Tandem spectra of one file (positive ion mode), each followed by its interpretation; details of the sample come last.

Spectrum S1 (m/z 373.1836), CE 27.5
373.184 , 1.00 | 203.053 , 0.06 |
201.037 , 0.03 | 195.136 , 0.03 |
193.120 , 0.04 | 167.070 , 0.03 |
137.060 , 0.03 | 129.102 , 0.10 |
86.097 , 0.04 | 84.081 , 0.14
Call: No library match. No formula scored well. Losses from the precursor: C6H12O6 to 193.120. Small ions: 137.060 C8H9O2+, 129.102 C6H13N2O+, 86.097 C5H12N+.

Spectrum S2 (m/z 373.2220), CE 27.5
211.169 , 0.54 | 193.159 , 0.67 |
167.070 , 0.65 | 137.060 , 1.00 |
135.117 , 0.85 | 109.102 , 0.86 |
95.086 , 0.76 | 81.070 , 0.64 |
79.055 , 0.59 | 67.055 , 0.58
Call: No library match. No formula scored well. Losses from the precursor: C6H10O5 to 211.169, C6H12O6 to 193.159. Small ions: 135.117 C10H15+, 109.102 C8H13+, 95.086 C7H11+, 81.070 C6H9+.

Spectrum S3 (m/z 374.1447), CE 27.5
145.050 , 0.15 "C6H9O4+" | 127.039 , 0.30 "C6H7O3+" |
109.029 , 0.14 "C6H5O2+" | 105.019 , 0.23 "C3H5O4+" |
97.029 , 0.17 "C5H5O2+" | 91.055 , 1.00 "C7H7+" |
87.008 , 0.19 "C3H3O3+" | 85.029 , 0.42 "C4H5O2+" |
81.034 , 0.10 "C5H5O+" | 69.034 , 0.14 "C4H5O+"
Call: Tentatively O=C(O)CC(=O)OCC1OC(OCc2ccccc2)C(O)C(O)C1O or a related isomer (C16H20O9, [M+NH4]+).
Possible structures for C16H20O9 [M+NH4]+ (probability): O=C(O)CC(=O)OCC1OC(OCc2ccccc2)C(O)C(O)C1O: 0.56 | not listed: 0.44

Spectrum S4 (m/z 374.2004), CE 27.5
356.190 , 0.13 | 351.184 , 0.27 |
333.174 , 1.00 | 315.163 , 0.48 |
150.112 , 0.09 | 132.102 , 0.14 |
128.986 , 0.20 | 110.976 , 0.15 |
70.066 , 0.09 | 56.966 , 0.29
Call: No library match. Tentative formulas, best first: C18H32NO5S+ 0.34. Losses from the precursor: H2O to 356.190. Small ions: 150.112 C6H16NO3+, 132.102 C6H14NO2+.

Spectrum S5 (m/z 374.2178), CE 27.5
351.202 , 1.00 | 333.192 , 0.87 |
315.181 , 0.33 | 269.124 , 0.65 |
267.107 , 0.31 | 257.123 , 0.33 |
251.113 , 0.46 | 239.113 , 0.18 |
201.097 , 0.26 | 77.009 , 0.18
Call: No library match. No formula scored well.

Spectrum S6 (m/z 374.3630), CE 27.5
374.363 , 1.00 "precursor" | 356.353 , 0.02 "C22H46NO2+" |
312.326 , 0.37 "C20H42NO+" | 102.092 , 0.13 "C5H12NO+" |
88.076 , 0.21 "C4H10NO+" | 85.102 , 0.01 |
71.086 , 0.03 "C5H11+" | 70.066 , 0.17 "C4H8N+" |
58.066 , 0.02 "C3H8N+" | 57.071 , 0.07 "C4H9+"
Call: Tentatively 2-[hexadecyl-[2-(2-hydroxyethoxy)ethyl]amino]ethanol, CCCCCCCCCCCCCCCCN(CCO)CCOCCO or a related isomer (C22H47NO3, [M+H]+).
Possible structures for C22H47NO3 [M+H]+ (probability): 2-[hexadecyl-[2-(2-hydroxyethoxy)ethyl]amino]ethanol, CCCCCCCCCCCCCCCCN(CCO)CCOCCO: 0.61 | not listed: 0.39

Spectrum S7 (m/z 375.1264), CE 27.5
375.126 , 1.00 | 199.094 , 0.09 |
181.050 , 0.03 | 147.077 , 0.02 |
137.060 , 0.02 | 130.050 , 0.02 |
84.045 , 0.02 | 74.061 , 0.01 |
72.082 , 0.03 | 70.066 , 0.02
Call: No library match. No formula scored well. Losses from the precursor: C6H8O6 to 199.094. Small ions: 147.077 C5H11N2O3+, 130.050 C5H8NO3+, 84.045 C4H6NO+, 74.061 C3H8NO+.

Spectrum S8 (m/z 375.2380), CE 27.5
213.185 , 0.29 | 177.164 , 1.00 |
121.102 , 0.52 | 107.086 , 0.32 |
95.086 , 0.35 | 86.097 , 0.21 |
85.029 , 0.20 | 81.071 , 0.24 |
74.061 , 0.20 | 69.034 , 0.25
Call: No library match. No formula scored well. Losses from the precursor: C6H10O5 to 213.185. Small ions: 121.102 C9H13+, 107.086 C8H11+, 95.086 C7H11+, 86.097 C5H12N+, 85.029 C4H5O2+.

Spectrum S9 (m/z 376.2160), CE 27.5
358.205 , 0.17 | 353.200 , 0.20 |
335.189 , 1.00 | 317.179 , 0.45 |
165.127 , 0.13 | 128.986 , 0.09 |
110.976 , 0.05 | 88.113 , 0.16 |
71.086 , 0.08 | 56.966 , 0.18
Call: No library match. Tentative formulas, best first: C18H34NO5S+ 0.33. Losses from the precursor: H2O to 358.205. Small ions: 165.127 C11H17O+, 88.113 C5H14N+.

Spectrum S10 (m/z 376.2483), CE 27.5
376.248 , 1.00 "precursor" | 290.211 , 0.14 "C18H28NO2+" |
272.201 , 0.39 "C18H26NO+" | 244.206 , 0.05 "C17H26N+" |
160.112 , 0.05 "C11H14N+" | 146.096 , 0.05 "C10H12N+" |
131.073 , 0.03 | 118.066 , 0.06 "C8H8N+" |
106.066 , 0.03 "C7H8N+" | 87.045 , 0.19 "C4H7O2+"
Call: Tentative composition C22H34NO4+.

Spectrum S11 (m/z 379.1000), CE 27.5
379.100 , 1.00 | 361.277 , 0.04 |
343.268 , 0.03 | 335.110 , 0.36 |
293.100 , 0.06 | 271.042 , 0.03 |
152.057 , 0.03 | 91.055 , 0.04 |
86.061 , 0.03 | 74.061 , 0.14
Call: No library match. No formula scored well. Losses from the precursor: CO2 to 335.110, C3H2O3 to 293.100. Small ions: 86.061 C4H8NO+.

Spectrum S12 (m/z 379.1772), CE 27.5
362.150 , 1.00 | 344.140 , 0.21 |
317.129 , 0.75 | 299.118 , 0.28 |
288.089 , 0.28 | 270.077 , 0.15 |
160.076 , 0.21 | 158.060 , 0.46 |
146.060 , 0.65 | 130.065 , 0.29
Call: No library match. Tentative formulas, best first: C21H23N4O3+ 0.78. Top candidate: [M+H]+ of C21H22N4O3. If C21H23N4O3+: peaks explained: 362.150 C21H20N3O3+, 344.140 C21H18N3O2+, 317.129 C20H17N2O2+, 299.118 C20H15N2O+, 160.076 C10H10NO+, 158.060 C10H8NO+, 146.060 C9H8NO+, 130.065 C9H8N+. Losses from the precursor: NH3 to 362.150, H2O + NH3 to 344.140.

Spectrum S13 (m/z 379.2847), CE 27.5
179.107 , 1.00 "C11H15O2+" | 161.096 , 0.23 "C11H13O+" |
135.117 , 0.11 "C10H15+" | 133.101 , 0.42 "C10H13+" |
107.086 , 0.30 "C8H11+" | 105.070 , 0.16 "C8H9+" |
95.086 , 0.10 "C7H11+" | 93.071 , 0.16 "C7H9+" |
91.055 , 0.12 "C7H7+" | 81.071 , 0.08 "C6H9+"
Call: Ion C23H39O4+, likely [M+H]+ of C23H38O4; structure open.
Possible structures for C23H38O4 [M+H]+ (probability): CCCCCCCCCCCC(=O)OC1CC(C)(C)C2=CC(=O)OC2(C)C1 (in silico): 0.19 | not listed: 0.81

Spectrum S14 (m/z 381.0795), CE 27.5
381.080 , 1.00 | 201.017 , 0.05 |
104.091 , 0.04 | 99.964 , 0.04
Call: Tentative composition C15H18NaO10+.

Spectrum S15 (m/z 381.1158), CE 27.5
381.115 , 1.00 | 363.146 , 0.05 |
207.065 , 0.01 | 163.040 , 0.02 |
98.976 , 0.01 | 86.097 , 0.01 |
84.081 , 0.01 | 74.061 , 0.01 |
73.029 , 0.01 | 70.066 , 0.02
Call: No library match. No formula scored well. Small ions: 86.097 C5H12N+, 84.081 C5H10N+.

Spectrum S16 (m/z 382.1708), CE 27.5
220.118 , 1.00 "C9H18NO5+" | 202.108 , 0.22 "C9H16NO4+" |
184.097 , 0.11 "C9H14NO3+" | 124.076 , 0.12 "C7H10NO+" |
116.035 , 0.08 "C4H6NO3+" | 103.076 , 0.05 "C5H11O2+" |
98.024 , 0.08 "C4H4NO2+" | 90.056 , 0.58 "C3H8NO2+" |
72.045 , 0.12 "C3H6NO+" | 70.066 , 0.09 "C4H8N+"
Call: Tentatively CC(C)(COC1OC(CO)C(O)C(O)C1O)C(O)C(=O)NCCC(=O)O or a related isomer (C15H27NO10, [M+H]+). Class: Fatty Acyls.
Possible structures for C15H27NO10 [M+H]+ (probability): CC(C)(COC1OC(CO)C(O)C(O)C1O)C(O)C(=O)NCCC(=O)O: 0.23 | not listed: 0.77

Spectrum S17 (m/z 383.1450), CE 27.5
365.134 , 0.50 | 347.123 , 1.00 "C17H19N2O6+" |
299.102 , 0.51 "C16H15N2O4+" | 221.092 , 0.83 "C11H13N2O3+" |
203.081 , 0.57 "C11H11N2O2+" | 175.087 , 0.95 "C10H11N2O+" |
158.060 , 0.79 "C10H8NO+" | 130.065 , 0.87 "C9H8N+" |
98.976 , 0.59 | 85.029 , 0.59 "C4H5O2+"
Call: Ion C17H23N2O8+, likely [M+H]+ of C17H22N2O8; structure open.

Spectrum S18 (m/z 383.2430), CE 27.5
291.196 , 0.69 "C18H27O3+" | 273.185 , 0.45 "C18H25O2+" |
135.081 , 0.60 "C9H11O+" | 113.060 , 0.87 "C6H9O2+" |
109.065 , 0.70 "C7H9O+" | 95.050 , 0.66 "C6H7O+" |
91.055 , 0.43 "C7H7+" | 81.071 , 0.60 "C6H9+" |
67.055 , 1.00 "C5H7+" | 57.034 , 0.42 "C3H5O+"
Call: Ion C21H35O6+, likely [M+H]+ of C21H34O6; structure open.

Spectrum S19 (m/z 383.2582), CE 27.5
383.257 , 0.87 "precursor" | 221.154 , 0.68 "C14H21O2+" |
151.075 , 0.49 "C9H11O2+" | 119.086 , 0.57 "C9H11+" |
107.086 , 0.56 "C8H11+" | 105.070 , 0.79 "C8H9+" |
95.086 , 0.49 "C7H11+" | 93.071 , 1.00 "C7H9+" |
81.071 , 0.47 "C6H9+" | 67.055 , 0.52 "C5H7+"
Call: Ion C25H35O3+, likely [M+H]+ of C25H34O3; structure open.
Possible structures for C25H34O3 [M+H]+ (probability): 5,6-epoxy-3-hydroxy-5,6-dihydro-12'-apo-beta-caroten-12'-al, CC(C=O)=CC=CC=C(C)C=CC=C(C)C=CC12OC1(C)CC(O)CC2(C)C: 0.25 | CC(C=O)=CC=CC=C(C)C=CC=C(C)C=C=C1C(C)(C)CC(O)CC1(C)O: 0.04 | CC(C=CC=C(C)C=CC1=C(C)C(=O)C(O)CC1(C)C)=CC=CC=C(C)CO (in silico): 0.03 | not listed: 0.68

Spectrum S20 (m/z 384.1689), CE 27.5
222.116 , 0.59 "C9H20NO3S+" | 205.089 , 0.59 "C9H17O3S+" |
110.072 , 0.20 | 105.001 , 0.07 "C3H5O2S+" |
101.097 , 0.18 "C6H13O+" | 97.029 , 0.06 "C5H5O2+" |
85.029 , 0.19 "C4H5O2+" | 83.086 , 1.00 "C6H11+" |
69.034 , 0.06 "C4H5O+" | 55.055 , 0.51 "C4H7+"
Call: Ion C15H30NO8S+, likely [M+H]+ of C15H29NO8S; structure open.
Possible structures for C15H29NO8S [M+H]+ (probability): NC(CSCCCCCCOC1OC(CO)C(O)C(O)C1O)C(=O)O (in silico): 0.18 | not listed: 0.82

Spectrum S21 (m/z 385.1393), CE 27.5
301.061 , 0.05 | 209.092 , 0.08 "C10H13N2O3+" |
191.082 , 0.09 "C10H11N2O2+" | 177.055 , 1.00 "C10H9O3+" |
167.070 , 0.17 "C9H11O3+" | 162.055 , 0.37 "C9H8NO2+" |
149.060 , 0.09 "C9H9O2+" | 145.028 , 0.61 "C9H5O2+" |
117.034 , 0.24 "C8H5O+" | 89.039 , 0.08 "C7H5+"
Call: Ion C20H21N2O6+, likely [M+H]+ of C20H20N2O6; structure open.
Possible structures for C20H20N2O6 [M+H]+ (probability): COc1cc(C=CC(=O)NNC(=O)C=Cc2ccc(O)c(OC)c2)ccc1O: 0.15 | COc1cc(C=CC(=O)OCC(=O)Nc2cccc(NC(C)=O)c2)ccc1O: 0.06 | COc1ccc2c(c1)oc(=O)n2CCNC(=O)C=Cc1ccc(O)c(OC)c1: 0.06 | COc1cc(C=CC(=O)OCC(=O)Nc2ccc(NC(C)=O)cc2)ccc1O: 0.05 | not listed: 0.68

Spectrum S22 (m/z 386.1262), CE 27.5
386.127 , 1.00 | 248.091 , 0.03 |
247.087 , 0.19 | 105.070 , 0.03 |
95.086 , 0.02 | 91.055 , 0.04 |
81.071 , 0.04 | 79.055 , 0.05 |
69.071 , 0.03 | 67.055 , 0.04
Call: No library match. No formula scored well. Small ions: 105.070 C8H9+, 95.086 C7H11+, 81.071 C6H9+, 79.055 C6H7+.

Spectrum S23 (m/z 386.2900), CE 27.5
119.086 , 0.62 "C9H11+" | 107.086 , 0.63 "C8H11+" |
95.086 , 0.53 "C7H11+" | 93.070 , 1.00 "C7H9+" |
91.054 , 0.63 "C7H7+" | 81.071 , 0.99 "C6H9+" |
79.055 , 0.77 "C6H7+" | 69.071 , 0.97 "C5H9+" |
67.055 , 0.85 "C5H7+" | 55.055 , 0.50 "C4H7+"
Call: Tentatively the lipid MG 18:3;O (C21H36O5, [M+NH4]+).

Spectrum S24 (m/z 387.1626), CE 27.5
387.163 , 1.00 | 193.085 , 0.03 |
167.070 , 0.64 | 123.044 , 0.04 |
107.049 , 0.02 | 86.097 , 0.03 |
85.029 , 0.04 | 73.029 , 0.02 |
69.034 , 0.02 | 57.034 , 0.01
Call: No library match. No formula scored well. Small ions: 123.044 C7H7O2+, 85.029 C4H5O2+.

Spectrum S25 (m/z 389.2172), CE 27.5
228.160 , 0.07 | 210.149 , 0.06 |
209.154 , 0.10 "C13H21O2+" | 191.143 , 0.10 "C13H19O+" |
149.096 , 1.00 "C10H13O+" | 121.101 , 0.07 "C9H13+" |
93.071 , 0.07 "C7H9+" | 86.097 , 0.09 |
85.029 , 0.07 "C4H5O2+" | 81.070 , 0.06 "C6H9+"
Call: Ion C19H33O8+, likely [M+H]+ of C19H32O8; structure open.

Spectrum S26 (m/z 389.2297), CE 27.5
389.230 , 1.00 "precursor" | 109.102 , 0.01 "C8H13+" |
107.086 , 0.02 "C8H11+" | 105.070 , 0.01 "C8H9+" |
95.086 , 0.02 "C7H11+" | 93.071 , 0.02 "C7H9+" |
91.055 , 0.02 "C7H7+" | 81.071 , 0.02 "C6H9+" |
79.055 , 0.02 "C6H7+" | 67.055 , 0.02 "C5H7+"
Call: Ion C21H34NaO5+, likely [M+Na]+ of C21H34O5; structure open.

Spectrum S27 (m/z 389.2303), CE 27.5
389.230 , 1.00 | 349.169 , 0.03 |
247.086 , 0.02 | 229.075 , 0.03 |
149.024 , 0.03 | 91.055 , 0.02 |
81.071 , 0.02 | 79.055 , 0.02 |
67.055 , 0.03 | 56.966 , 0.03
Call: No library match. No formula scored well. Small ions: 91.055 C7H7+.

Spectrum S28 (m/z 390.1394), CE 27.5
210.158 , 0.09 | 197.081 , 0.27 "C10H13O4+" |
197.012 , 0.07 | 179.071 , 0.32 "C10H11O3+" |
177.055 , 0.36 "C10H9O3+" | 145.028 , 0.23 "C9H5O2+" |
141.018 , 0.07 "C6H5O4+" | 117.034 , 0.14 "C8H5O+" |
105.034 , 1.00 "C7H5O+" | 89.039 , 0.09 "C7H5+"
Call: Tentatively O=C(OCC(O)COC1OC(C(=O)O)C(O)C(O)C1O)c1ccccc1 or a related isomer (C16H20O10, [M+NH4]+).
Possible structures for C16H20O10 [M+NH4]+ (probability): O=C(OCC(O)COC1OC(C(=O)O)C(O)C(O)C1O)c1ccccc1: 0.52 | O=C(OCC(CO)OC1OC(C(=O)O)C(O)C(O)C1O)c1ccccc1 (in silico): 0.09 | not listed: 0.39

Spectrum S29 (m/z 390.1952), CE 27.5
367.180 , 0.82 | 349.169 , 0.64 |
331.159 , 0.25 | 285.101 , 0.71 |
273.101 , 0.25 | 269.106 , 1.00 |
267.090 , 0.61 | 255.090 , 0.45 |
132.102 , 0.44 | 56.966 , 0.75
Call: Reads as metal adduct ion.

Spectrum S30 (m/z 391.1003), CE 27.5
391.100 , 1.00 "precursor" | 373.088 , 0.12 |
215.053 , 0.36 "C7H12NaO6+" | 199.037 , 0.39 "C10H8NaO3+" |
197.042 , 0.19 "C7H10NaO5+" | 177.055 , 0.81 "C10H9O3+" |
149.060 , 0.08 "C9H9O2+" | 149.024 , 0.14 "C8H5O3+" |
145.029 , 0.51 "C9H5O2+" | 117.034 , 0.23 "C8H5O+"
Call: Tentatively 3-O-Feruloylquinic acid, COc1cc(C=CC(=O)OC2CC(O)(C(=O)O)CC(O)C2O)ccc1O (C17H20O9, [M+Na]+). Class: Organooxygen compounds.
Possible structures for C17H20O9 [M+Na]+ (probability): 3-O-Feruloylquinic acid, COc1cc(C=CC(=O)OC2CC(O)(C(=O)O)CC(O)C2O)ccc1O: 0.68 | 4-Feruloylquinic acid, COc1cc(C=CC(=O)OC2C(O)CC(O)(C(=O)O)CC2O)ccc1O: 0.09 | not listed: 0.23

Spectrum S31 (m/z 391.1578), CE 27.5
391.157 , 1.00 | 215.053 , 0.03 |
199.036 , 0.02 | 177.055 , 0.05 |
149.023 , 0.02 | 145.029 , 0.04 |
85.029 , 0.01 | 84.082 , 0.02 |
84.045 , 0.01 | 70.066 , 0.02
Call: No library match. No formula scored well. Small ions: 85.029 C4H5O2+, 84.045 C4H6NO+.

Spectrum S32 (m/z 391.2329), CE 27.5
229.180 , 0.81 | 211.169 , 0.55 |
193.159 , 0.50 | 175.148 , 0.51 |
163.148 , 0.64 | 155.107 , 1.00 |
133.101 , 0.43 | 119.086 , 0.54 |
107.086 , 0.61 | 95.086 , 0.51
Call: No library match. No formula scored well. Losses from the precursor: C6H10O5 to 229.180, C6H12O6 to 211.169. Small ions: 163.148 C12H19+, 155.107 C9H15O2+, 133.101 C10H13+, 119.086 C9H11+, 107.086 C8H11+, 95.086 C7H11+.

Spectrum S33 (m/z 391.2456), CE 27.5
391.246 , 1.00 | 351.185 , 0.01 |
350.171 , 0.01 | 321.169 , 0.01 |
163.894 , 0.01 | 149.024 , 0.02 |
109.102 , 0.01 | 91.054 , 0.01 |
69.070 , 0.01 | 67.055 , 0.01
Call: Tentative composition C21H36NaO5+.

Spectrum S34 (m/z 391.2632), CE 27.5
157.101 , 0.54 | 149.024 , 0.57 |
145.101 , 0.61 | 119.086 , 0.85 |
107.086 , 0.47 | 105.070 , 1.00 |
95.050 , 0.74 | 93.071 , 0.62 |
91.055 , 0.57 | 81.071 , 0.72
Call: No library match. Tentative formulas, best first: C27H35O2+ 0.72. If C27H35O2+: fragments: 157.101 C12H13+, 145.101 C11H13+, 119.086 C9H11+, 107.086 C8H11+, 105.070 C8H9+, 95.050 C6H7O+, 93.071 C7H9+, 91.055 C7H7+, 81.071 C6H9+.

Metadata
Source given for the study: Phyllostachys edulis
Acquired on: Q Exactive
Title: Reference metabolome of Phyllostachys edulis, several tissues, redundant spectra removed
